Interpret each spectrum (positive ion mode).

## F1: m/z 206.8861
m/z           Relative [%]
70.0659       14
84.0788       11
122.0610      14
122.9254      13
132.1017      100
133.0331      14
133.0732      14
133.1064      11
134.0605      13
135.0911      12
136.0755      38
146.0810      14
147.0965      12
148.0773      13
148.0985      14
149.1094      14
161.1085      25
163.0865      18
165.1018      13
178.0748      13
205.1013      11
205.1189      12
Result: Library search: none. Formula: undetermined. Retention time: 0.2 min.

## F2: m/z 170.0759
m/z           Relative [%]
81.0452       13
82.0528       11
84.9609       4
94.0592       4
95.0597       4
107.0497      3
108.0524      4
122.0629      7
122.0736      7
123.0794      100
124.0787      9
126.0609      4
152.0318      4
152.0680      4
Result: Tentatively 2-methyl-5-(methylsulfanylmethyl)pyrimidin-4-amine, CSCc1cnc(C)nc1N (C7H11N3S, [M+H]+). Class: Diazines. Estimated probability 0.53. Retention time: 0.4 min.
Candidates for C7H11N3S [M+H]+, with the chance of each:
  2-methyl-5-(methylsulfanylmethyl)pyrimidin-4-amine, CSCc1cnc(C)nc1N, p=53%
  6-methyl-2-(methylsulfanylmethyl)pyrimidin-4-amine, CSCc1nc(C)cc(N)n1, p=6%
  other, p=41%

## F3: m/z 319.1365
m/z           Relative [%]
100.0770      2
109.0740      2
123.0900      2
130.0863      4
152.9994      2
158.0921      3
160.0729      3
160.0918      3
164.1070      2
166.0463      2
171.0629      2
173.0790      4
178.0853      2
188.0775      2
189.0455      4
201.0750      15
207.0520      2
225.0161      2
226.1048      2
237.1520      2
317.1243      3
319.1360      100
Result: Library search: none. Formula: undetermined. Neutral losses: C6H10O4 to 173.0790. Low-mass fragments fit 100.0770 C5H10NO+. Retention time: 0.5 min.

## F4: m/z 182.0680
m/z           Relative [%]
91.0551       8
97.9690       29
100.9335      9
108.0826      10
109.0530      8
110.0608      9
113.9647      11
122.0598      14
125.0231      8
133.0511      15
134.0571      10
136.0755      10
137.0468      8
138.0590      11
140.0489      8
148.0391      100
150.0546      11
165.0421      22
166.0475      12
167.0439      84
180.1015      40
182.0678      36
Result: Ion formula probably C6H8N5O2+. The call may need more than this one scan. Estimated probability 0.68. Retention time: 0.5 min.

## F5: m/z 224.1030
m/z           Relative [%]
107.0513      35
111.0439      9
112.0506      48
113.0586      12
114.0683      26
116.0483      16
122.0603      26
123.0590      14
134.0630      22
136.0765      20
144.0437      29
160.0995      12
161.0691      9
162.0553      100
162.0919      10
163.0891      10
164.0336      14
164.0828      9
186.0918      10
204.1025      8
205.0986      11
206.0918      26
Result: Ion formula probably C10H14N3O3+. Estimated probability 0.84. Retention time: 0.5 min.

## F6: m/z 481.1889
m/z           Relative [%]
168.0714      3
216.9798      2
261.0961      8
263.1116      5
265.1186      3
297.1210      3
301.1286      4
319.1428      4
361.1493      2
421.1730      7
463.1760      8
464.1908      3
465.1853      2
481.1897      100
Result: Likely formula C18H34O13 ([M+Na]+, ion C18H34NaO13+). This scan alone may not settle the call. Estimated probability 0.90. Retention time: 0.5 min.

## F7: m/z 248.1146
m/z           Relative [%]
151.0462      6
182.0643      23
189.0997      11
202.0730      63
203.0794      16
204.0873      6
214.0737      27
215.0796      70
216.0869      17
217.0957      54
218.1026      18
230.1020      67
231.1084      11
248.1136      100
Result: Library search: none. Formula: undetermined. Neutral losses: CH2O to 218.1026, C2H6O to 202.0730. Retention time: 1.5 min.

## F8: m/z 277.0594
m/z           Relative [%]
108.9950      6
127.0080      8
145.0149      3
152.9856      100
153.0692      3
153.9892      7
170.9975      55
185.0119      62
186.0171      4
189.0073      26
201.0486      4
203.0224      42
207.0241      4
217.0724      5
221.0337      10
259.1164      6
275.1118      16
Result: Reads as metal adduct ion. Estimated probability 0.82. Retention time: 1.5 min.

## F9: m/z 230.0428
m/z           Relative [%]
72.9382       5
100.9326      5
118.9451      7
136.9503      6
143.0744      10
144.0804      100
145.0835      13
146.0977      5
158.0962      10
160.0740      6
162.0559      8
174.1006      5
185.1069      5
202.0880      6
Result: The ion is C10H9NNaO4+. This ion alone may not settle the call. Much of the strong signal is not assigned to this ion. Retention time: 2.1 min.

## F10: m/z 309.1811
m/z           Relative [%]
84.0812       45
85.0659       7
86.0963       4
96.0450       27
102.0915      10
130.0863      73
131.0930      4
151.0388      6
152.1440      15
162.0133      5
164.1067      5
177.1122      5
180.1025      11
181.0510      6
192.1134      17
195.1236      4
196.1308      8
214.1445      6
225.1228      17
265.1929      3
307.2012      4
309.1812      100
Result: Ion formula probably C16H25N2O4+. This scan alone may not settle the call. Estimated probability 0.62. Retention time: 2.2 min.

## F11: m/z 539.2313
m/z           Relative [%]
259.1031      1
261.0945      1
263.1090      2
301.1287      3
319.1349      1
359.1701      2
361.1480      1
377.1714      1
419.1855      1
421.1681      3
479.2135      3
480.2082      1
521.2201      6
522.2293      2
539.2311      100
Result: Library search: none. Tentative formulas, best first: C28H35N4O5S+ (score 0.16, explains 100%). Neutral losses: H2O to 521.2201, C2H4O2 to 479.2135, C6H12O6 to 359.1701. Retention time: 2.2 min.

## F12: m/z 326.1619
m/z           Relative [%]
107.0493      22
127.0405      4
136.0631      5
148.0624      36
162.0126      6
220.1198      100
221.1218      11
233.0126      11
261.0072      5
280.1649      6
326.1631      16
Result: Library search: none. Formula: undetermined. Retention time: 2.3 min.

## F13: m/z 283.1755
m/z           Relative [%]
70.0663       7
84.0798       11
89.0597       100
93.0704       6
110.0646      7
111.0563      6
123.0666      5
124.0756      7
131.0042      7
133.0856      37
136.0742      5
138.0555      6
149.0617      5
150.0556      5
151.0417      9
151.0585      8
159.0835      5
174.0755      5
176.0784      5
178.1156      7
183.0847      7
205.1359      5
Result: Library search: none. Tentative formulas, best first: C13H23N4O3+ (score 0.09, explains 64%). Low-mass fragments fit 111.0563 C5H7N2O+, 93.0704 C7H9+, 89.0597 C4H9O2+, 84.0798 C5H10N+, 70.0663 C4H8N+. Possible markers: 89.0597 (polyethylene glycol unit). Retention time: 2.3 min.

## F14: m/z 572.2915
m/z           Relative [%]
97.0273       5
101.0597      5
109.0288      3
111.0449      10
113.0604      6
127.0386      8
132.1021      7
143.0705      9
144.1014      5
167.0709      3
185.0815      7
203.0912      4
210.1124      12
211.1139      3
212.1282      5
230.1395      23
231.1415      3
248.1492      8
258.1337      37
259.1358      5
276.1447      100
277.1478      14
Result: Ion formula probably C24H46NO14+. Estimated probability 0.75. Retention time: 2.3 min.

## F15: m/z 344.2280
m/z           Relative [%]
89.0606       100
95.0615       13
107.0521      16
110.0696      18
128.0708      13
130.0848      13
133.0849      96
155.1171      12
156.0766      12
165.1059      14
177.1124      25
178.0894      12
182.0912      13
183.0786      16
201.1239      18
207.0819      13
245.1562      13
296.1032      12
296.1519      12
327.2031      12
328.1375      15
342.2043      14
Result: Ion formula probably C14H34NO8+. This scan alone may not settle the call. Retention time: 2.4 min.

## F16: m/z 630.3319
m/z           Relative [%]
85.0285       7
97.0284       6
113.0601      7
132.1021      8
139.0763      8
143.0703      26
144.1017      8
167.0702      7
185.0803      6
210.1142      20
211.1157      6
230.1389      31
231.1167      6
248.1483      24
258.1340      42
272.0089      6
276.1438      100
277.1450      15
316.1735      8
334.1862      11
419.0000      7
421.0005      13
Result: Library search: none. Tentative formulas, best first: C27H52NO15+ (score 0.27, explains 92%). Low-mass fragments fit 85.0285 C4H5O2+. Retention time: 2.4 min.

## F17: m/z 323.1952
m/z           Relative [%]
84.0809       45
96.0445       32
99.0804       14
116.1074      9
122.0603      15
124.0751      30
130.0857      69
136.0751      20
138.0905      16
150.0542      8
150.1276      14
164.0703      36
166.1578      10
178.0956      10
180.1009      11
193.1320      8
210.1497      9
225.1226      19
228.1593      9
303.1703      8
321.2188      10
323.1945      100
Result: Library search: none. Tentative formulas, best first: C17H27N2O4+ (score 0.25, explains 96%). Low-mass fragments fit 150.1276 C10H16N+, 84.0809 C5H10N+. Possible markers: 84.0809 (lysine or pipecolate immonium). Retention time: 2.5 min.

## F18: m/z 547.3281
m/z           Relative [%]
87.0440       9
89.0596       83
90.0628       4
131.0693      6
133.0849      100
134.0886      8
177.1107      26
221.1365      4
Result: Likely dodecaethylene glycol, OCCOCCOCCOCCOCCOCCOCCOCCOCCOCCOCCOCCO (C24H50O13, [M+H]+). Class: Organooxygen compounds. Estimated probability 0.83. Retention time: 2.6 min.
Candidates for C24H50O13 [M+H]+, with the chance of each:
  dodecaethylene glycol, OCCOCCOCCOCCOCCOCCOCCOCCOCCOCCOCCOCCO, p=83%
  other, p=17%

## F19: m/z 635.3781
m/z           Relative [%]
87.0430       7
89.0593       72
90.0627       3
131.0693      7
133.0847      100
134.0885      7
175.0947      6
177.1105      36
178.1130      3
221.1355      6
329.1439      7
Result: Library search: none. Formula: undetermined. Low-mass fragments fit 89.0593 C4H9O2+, 87.0430 C4H7O2+. Possible markers: 89.0593 (polyethylene glycol unit). Retention time: 2.7 min.

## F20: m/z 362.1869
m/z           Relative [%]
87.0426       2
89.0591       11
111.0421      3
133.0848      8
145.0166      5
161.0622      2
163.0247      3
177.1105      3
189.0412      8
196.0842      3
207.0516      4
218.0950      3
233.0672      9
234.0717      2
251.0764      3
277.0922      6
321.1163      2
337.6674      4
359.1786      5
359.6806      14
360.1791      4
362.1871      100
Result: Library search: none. Formula: undetermined. Low-mass fragments fit 89.0591 C4H9O2+. Possible markers: 89.0591 (polyethylene glycol unit). Retention time: 2.7 min.

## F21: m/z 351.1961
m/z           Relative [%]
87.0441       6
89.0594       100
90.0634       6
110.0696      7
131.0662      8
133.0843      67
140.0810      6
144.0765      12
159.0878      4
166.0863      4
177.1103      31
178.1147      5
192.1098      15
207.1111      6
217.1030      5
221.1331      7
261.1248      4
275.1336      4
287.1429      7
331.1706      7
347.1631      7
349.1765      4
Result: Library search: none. Formula: undetermined. Low-mass fragments fit 89.0594 C4H9O2+, 87.0441 C4H7O2+. Possible markers: 89.0594 (polyethylene glycol unit). Retention time: 2.7 min.

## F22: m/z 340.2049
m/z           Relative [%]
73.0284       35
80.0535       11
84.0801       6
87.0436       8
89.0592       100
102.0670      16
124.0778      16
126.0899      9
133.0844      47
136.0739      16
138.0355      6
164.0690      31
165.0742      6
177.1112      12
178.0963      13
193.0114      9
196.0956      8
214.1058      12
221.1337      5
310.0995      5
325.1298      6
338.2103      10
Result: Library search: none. Formula: undetermined. Low-mass fragments fit 89.0592 C4H9O2+, 87.0436 C4H7O2+, 84.0801 C5H10N+, 73.0284 C3H5O2+. Possible markers: 89.0592 (polyethylene glycol unit). Retention time: 2.7 min.

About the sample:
Sample: blank or medium control
